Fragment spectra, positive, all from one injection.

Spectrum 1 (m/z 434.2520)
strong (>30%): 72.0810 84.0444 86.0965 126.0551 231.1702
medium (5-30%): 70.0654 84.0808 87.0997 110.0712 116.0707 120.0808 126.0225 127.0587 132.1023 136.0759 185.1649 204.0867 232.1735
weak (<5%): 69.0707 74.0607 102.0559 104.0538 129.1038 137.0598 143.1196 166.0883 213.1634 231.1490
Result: C19H36N3O8+; most likely C19H35N3O8 as [M+H]+. No structure assigned. Confidence 0.88. tR 2.6 min.
Fragment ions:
  231.1702 = C11H23N2O3+
  204.0867 = C8H14NO5+
  185.1649 = C10H21N2O+
  137.0598 = C8H9O2+
  136.0759 = C8H10NO+
  132.1023 = C6H14NO2+
  126.0551 = C6H8NO2+
  120.0808 = C8H10N+
  116.0707 = C5H10NO2+
  110.0712 = C5H8N3+
  86.0965 = C5H12N+
  84.0808 = C5H10N+
  84.0444 = C4H6NO+
  72.0810 = C4H10N+
  70.0654 = C4H8N+

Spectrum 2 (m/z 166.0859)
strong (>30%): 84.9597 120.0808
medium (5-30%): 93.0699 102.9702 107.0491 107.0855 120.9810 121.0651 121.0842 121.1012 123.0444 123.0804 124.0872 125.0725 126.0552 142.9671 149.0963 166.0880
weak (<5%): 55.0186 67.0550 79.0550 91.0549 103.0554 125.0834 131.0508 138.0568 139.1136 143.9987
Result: [M+H]+ of C9H11NO2, probably Phenylalanine, NC(Cc1ccccc1)C(=O)O. tR 2.6 min.

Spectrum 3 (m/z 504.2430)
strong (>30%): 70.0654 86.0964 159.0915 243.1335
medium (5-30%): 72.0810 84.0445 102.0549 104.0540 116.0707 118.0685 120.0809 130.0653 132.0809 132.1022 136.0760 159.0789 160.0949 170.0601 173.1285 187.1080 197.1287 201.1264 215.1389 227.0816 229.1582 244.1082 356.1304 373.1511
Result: Low-mass fragments fit 159.0915 C10H11N2+, 132.0809 C9H10N+, 130.0653 C9H8N+, 120.0809 C8H10N+, 116.0707 C5H10NO2+, 102.0549 C4H8NO2+, 86.0964 C5H12N+, 84.0445 C4H6NO+, 72.0810 C4H10N+, 70.0654 C4H8N+. Often a marker: 159.0915 (tryptophan immonium), 130.0653 (indole methylene), 120.0809 (phenylalanine immonium); isomers are possible. Formula: undetermined. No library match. tR 2.6 min.

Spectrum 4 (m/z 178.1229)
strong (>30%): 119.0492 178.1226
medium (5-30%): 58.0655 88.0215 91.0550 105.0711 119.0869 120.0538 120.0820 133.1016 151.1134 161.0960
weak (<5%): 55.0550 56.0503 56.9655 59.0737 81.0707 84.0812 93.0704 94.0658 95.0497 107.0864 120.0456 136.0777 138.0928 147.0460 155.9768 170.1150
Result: C11H16NO+; most likely C11H15NO as [M+H]+. No structure assigned. Confidence 0.82. tR 2.6 min.
Fragment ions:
  178.1226 = C11H16NO+ (precursor)
  161.0960 = C11H13O+ (NH3 lost)
  133.1016 = C10H13+ (CH3NO lost)
  120.0820 = C8H10N+ (C3H6O lost)
  119.0869 = C9H11+ (C2H5NO lost)
  119.0492 = C8H7O+ (C3H9N lost)
  107.0864 = C8H11+ (C3H5NO lost)
  105.0711 = C8H9+ (C3H7NO lost)
  94.0658 = C6H8N+ (C5H8O lost)
  93.0704 = C7H9+ (C4H7NO lost)
  91.0550 = C7H7+ (C4H9NO lost)
  81.0707 = C6H9+ (C5H7NO lost)
  58.0655 = C3H8N+

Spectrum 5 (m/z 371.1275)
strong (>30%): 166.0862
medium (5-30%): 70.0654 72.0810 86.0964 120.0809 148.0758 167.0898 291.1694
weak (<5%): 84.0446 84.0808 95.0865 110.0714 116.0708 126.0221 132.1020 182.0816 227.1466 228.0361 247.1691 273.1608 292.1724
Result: Low-mass fragments fit 120.0809 C8H10N+, 86.0964 C5H12N+, 72.0810 C4H10N+, 70.0654 C4H8N+. Often a marker: 86.0964 (leucine or isoleucine immonium); isomers are possible. Formula candidates: C16H23N2O6S+ 0.15. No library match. tR 2.6 min.

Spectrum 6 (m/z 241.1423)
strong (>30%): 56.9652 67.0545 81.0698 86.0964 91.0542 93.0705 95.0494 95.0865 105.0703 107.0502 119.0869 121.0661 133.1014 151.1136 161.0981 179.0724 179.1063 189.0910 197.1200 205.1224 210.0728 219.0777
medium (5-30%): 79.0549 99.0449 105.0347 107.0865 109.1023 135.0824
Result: Mass differences fit 2 H2O to 205.1224. Low-mass fragments fit 133.1014 C10H13+, 105.0703 C8H9+, 99.0449 C5H7O2+, 93.0705 C7H9+, 91.0542 C7H7+, 86.0964 C5H12N+, 81.0698 C6H9+, 79.0549 C6H7+, 67.0545 C5H7+. Often a marker: 91.0542 (benzyl or tropylium), 86.0964 (leucine or isoleucine immonium); isomers are possible. Formula: undetermined. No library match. tR 2.6 min.

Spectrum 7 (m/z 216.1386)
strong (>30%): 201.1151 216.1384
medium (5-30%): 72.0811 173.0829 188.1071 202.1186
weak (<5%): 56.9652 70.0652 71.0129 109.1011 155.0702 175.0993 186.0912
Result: C14H18NO+; most likely C14H17NO as [M+H]+. No structure assigned. Confidence 0.90. tR 2.6 min.
Fragment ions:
  216.1384 = C14H18NO+ (precursor)
  188.1071 = C12H14NO+ (C2H4 lost)
  72.0811 = C4H10N+
Structure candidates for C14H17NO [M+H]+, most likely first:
  6-methoxy-4a-methyl-1,2,3,4-tetrahydrocarbazole, COc1ccc2c(c1)C1(C)CCCCC1=N2 (0.06)
  7-methoxy-9-methyl-1,2,3,4-tetrahydrocarbazole, COc1ccc2c3c(n(C)c2c1)CCCC3 (0.05)
  8-methoxy-5-methyl-2,3,4,9-tetrahydro-1H-carbazole, COc1ccc(C)c2c3c([nH]c12)CCCC3 (0.05)
  COc1cc2c3c(c1)c(C)c(C)n3CCC2 (0.04)
  8-methoxy-9-methyl-1,2,3,4-tetrahydrocarbazole, COc1cccc2c3c(n(C)c12)CCCC3 (0.04)
  none of these (0.76)

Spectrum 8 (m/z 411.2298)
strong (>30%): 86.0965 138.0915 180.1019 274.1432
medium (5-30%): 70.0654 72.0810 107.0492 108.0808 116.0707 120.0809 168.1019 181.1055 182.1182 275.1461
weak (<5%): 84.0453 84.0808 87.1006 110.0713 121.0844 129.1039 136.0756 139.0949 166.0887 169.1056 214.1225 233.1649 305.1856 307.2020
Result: C24H31N2O4+; most likely C24H30N2O4 as [M+H]+. No structure assigned. This scan alone may not settle the call. Confidence 0.81. tR 2.7 min.
Fragment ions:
  307.2020 = C17H27N2O3+
  305.1856 = C17H25N2O3+
  274.1432 = C16H20NO3+
  182.1182 = C10H16NO2+
  180.1019 = C10H14NO2+
  168.1019 = C9H14NO2+
  138.0915 = C8H12NO+
  120.0809 = C8H10N+
  116.0707 = C5H10NO2+
  108.0808 = C7H10N+
  107.0492 = C7H7O+
  86.0965 = C5H12N+
  72.0810 = C4H10N+
  70.0654 = C4H8N+

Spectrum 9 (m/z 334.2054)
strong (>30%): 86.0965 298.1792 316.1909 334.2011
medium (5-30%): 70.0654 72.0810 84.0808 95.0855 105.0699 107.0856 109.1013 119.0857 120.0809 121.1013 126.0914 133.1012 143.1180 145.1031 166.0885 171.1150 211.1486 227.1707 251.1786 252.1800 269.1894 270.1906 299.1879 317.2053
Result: Mass differences fit CH2O2 + H2O to 270.1906. Low-mass fragments fit 133.1012 C10H13+, 121.1013 C9H13+, 120.0809 C8H10N+, 119.0857 C9H11+, 109.1013 C8H13+, 107.0856 C8H11+, 105.0699 C8H9+, 95.0855 C7H11+, 86.0965 C5H12N+, 84.0808 C5H10N+, 72.0810 C4H10N+, 70.0654 C4H8N+. Often a marker: 120.0809 (phenylalanine immonium), 86.0965 (leucine or isoleucine immonium), 70.0654 (proline immonium); isomers are possible. Formula: undetermined. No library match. tR 2.7 min.

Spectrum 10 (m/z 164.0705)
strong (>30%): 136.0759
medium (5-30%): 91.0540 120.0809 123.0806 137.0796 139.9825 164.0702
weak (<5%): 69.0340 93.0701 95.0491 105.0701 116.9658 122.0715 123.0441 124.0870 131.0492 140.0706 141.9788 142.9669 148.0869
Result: [M+H-H2O]+ of C9H11NO3; a weak lead is Tyrosine, NC(Cc1ccc(O)cc1)C(=O)O or something close to it. Confidence 0.58. tR 2.7 min.
Fragment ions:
  164.0702 = C9H10NO2+ (precursor)
  136.0759 = C8H10NO+ (CO lost)
  120.0809 = C8H10N+ (CO2 lost)
  91.0540 = C7H7+ (C2H3NO2 lost)
Structure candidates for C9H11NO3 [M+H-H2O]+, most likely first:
  Tyrosine, NC(Cc1ccc(O)cc1)C(=O)O (0.07)
  3-Hydroxyphenylalanine, NC(Cc1cccc(O)c1)C(=O)O (0.03)
  none of these (0.90)

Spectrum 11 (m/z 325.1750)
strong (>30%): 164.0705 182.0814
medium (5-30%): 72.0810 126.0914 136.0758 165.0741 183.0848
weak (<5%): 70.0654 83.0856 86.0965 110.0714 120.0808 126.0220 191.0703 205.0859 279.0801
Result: Tentative composition C19H26NaO3+. Another ion of the same compound would help confirm this. Some main peaks are unassigned, so the spectrum may be mixed. tR 2.7 min.

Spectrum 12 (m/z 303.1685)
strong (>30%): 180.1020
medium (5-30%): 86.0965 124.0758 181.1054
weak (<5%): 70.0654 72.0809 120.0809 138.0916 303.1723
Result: Tentative composition C17H23N2O3+. Confidence 0.53. tR 2.7 min.
Fragment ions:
  303.1723 = C17H23N2O3+ (precursor)
  180.1020 = C10H14NO2+
  124.0758 = C7H10NO+
  86.0965 = C5H12N+

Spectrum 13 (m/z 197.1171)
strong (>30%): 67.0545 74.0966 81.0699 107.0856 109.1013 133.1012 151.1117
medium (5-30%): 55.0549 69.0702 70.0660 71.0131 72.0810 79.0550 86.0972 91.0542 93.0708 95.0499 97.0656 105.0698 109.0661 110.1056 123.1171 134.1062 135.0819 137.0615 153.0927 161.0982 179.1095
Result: Mass differences fit CH2O2 to 151.1117, CH2O2 + H2O to 133.1012, C2H2O3 to 123.1171. Low-mass fragments fit 133.1012 C10H13+, 123.1171 C9H15+, 109.1013 C8H13+, 109.0661 C7H9O+, 107.0856 C8H11+, 105.0698 C8H9+, 97.0656 C6H9O+, 95.0499 C6H7O+, 93.0708 C7H9+, 91.0542 C7H7+, 86.0972 C5H12N+, 81.0699 C6H9+, 79.0550 C6H7+, 74.0966 C4H12N+, 72.0810 C4H10N+, 71.0131 C3H3O2+, 69.0702 C5H9+, 67.0545 C5H7+, 55.0549 C4H7+. Often a marker: 91.0542 (benzyl or tropylium), 86.0972 (leucine or isoleucine immonium); isomers are possible. Formula: undetermined. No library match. tR 2.7 min.

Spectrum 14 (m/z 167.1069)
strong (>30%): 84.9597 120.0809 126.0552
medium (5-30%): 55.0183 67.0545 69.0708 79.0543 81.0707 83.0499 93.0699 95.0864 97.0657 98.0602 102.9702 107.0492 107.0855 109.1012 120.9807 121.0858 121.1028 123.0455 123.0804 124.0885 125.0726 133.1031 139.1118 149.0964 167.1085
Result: Mass differences fit CO to 139.1118, C2H4O2 to 107.0855. Low-mass fragments fit 120.0809 C8H10N+, 109.1012 C8H13+, 107.0855 C8H11+, 97.0657 C6H9O+, 95.0864 C7H11+, 93.0699 C7H9+, 83.0499 C5H7O+, 81.0707 C6H9+, 79.0543 C6H7+, 69.0708 C5H9+, 67.0545 C5H7+, 55.0183 C3H3O+. Often a marker: 120.0809 (phenylalanine immonium); isomers are possible. Formula: undetermined. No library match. tR 2.7 min.

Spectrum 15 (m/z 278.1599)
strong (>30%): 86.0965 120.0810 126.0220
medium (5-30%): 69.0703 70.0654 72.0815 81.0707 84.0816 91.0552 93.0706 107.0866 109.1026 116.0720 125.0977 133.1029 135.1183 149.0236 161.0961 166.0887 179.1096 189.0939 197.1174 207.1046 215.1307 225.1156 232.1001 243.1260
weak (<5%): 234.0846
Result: Ion formula C12H24NO6+; adduct and structure open. This scan alone may not settle the call. Confidence 0.96. tR 2.7 min.
Fragment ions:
  197.1174 = C11H17O3+ (CH7NO3 lost)
  161.0961 = C11H13O+
  149.0236 = C8H5O3+
  107.0866 = C8H11+
  93.0706 = C7H9+
  91.0552 = C7H7+
  81.0707 = C6H9+
  69.0703 = C5H9+

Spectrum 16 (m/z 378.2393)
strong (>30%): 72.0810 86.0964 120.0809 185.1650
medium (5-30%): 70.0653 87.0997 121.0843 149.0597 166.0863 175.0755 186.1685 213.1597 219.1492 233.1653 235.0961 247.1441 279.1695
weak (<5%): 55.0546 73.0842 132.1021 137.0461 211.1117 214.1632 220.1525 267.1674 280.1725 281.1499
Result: [M+H]+ of C20H31N3O4; a weak lead is Val-Ile-Phe, CCC(C)C(NC(=O)C(N)C(C)C)C(=O)NC(Cc1ccccc1)C(=O)O or something close to it. Confidence 0.52. tR 2.7 min.
Fragment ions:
  279.1695 = C15H23N2O3+ (C5H9NO lost)
  247.1441 = C14H19N2O2+
  235.0961 = C13H15O4+
  233.1653 = C14H21N2O+
  219.1492 = C13H19N2O+
  213.1597 = C11H21N2O2+
  185.1650 = C10H21N2O+
  175.0755 = C11H11O2+
  166.0863 = C9H12NO2+
  149.0597 = C9H9O2+
  120.0809 = C8H10N+
  86.0964 = C5H12N+
  72.0810 = C4H10N+
  70.0653 = C4H8N+
Structure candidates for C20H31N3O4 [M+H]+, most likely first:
  Val-Leu-Phe, CC(C)CC(NC(=O)C(N)C(C)C)C(=O)NC(Cc1ccccc1)C(=O)O (0.19)
  Val-Ile-Phe, CCC(C)C(NC(=O)C(N)C(C)C)C(=O)NC(Cc1ccccc1)C(=O)O (0.08)
  none of these (0.73)

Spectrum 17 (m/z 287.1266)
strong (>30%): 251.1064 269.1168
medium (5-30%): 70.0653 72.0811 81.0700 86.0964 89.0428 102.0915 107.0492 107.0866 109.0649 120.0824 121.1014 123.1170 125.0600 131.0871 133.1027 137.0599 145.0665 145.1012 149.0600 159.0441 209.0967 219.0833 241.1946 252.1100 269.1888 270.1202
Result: Mass differences fit H2O to 269.1168, 2 H2O to 251.1064. Low-mass fragments fit 145.1012 C11H13+, 123.1170 C9H15+, 121.1014 C9H13+, 107.0866 C8H11+, 86.0964 C5H12N+, 81.0700 C6H9+, 72.0811 C4H10N+, 70.0653 C4H8N+. Often a marker: 86.0964 (leucine or isoleucine immonium); isomers are possible. Formula: undetermined. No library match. tR 2.7 min.

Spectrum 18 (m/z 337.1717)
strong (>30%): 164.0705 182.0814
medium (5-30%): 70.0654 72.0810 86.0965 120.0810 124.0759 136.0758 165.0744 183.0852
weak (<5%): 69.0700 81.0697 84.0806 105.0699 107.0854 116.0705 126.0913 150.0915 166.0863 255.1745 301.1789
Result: Low-mass fragments fit 120.0810 C8H10N+, 86.0965 C5H12N+, 72.0810 C4H10N+, 70.0654 C4H8N+. Often a marker: 86.0965 (leucine or isoleucine immonium); isomers are possible. Formula: undetermined. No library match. tR 2.7 min.

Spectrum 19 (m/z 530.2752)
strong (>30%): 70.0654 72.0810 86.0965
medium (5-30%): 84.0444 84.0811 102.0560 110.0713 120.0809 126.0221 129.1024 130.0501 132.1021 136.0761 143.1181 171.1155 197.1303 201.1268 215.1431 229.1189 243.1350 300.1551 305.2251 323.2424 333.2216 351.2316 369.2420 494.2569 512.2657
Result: C26H44NO8S+; most likely C26H43NO8S as [M+H]+. No structure assigned. This scan alone may not settle the call. Confidence 0.83. tR 2.7 min.
Fragment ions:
  512.2657 = C26H42NO7S+ (H2O lost)
  494.2569 = C26H40NO6S+ (2 H2O lost)
  369.2420 = C24H33O3+
  351.2316 = C24H31O2+
  333.2216 = C24H29O+
  305.2251 = C23H29+
  215.1431 = C15H19O+
  201.1268 = C14H17O+
  171.1155 = C13H15+
  136.0761 = C8H10NO+
  132.1021 = C6H14NO2+
  130.0501 = C5H8NO3+
  126.0221 = C2H8NO3S+
  120.0809 = C8H10N+
  102.0560 = C4H8NO2+
  86.0965 = C5H12N+
  84.0811 = C5H10N+
  84.0444 = C4H6NO+
  72.0810 = C4H10N+
  70.0654 = C4H8N+
Structure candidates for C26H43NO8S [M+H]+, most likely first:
  CC(C=CC(=O)NCCS(=O)(=O)O)C1CCC2C3C(O)C(O)C4CC(O)CCC4(C)C3CC(O)C12C (0.13)
  CC(CCC(=O)NCCS(=O)(=O)O)C1CCC2C3C(O)CC4CC(O)CCC4(C)C3C(O)C(=O)C12C (in silico) (0.04)
  none of these (0.83)

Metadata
Organism or sample type: Mus musculus
Instrument: Q-Exactive
Preparation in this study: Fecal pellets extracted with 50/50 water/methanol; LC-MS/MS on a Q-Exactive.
Extract: 50/50 water/methanol
Dose: 8 weeks
Latitude and longitude as deposited: 32.84 N, 117.26 W
Medium: high-fat diet
Setting: In chamber
Treatment: intermittent hypoxia (IHH)
Time: collection 14
Genotype: LDLR knockout
Material: feces
Cage: 2
Study: Mouse Fecal Metabolites
Keywords: Mouse, Fecal, Feces
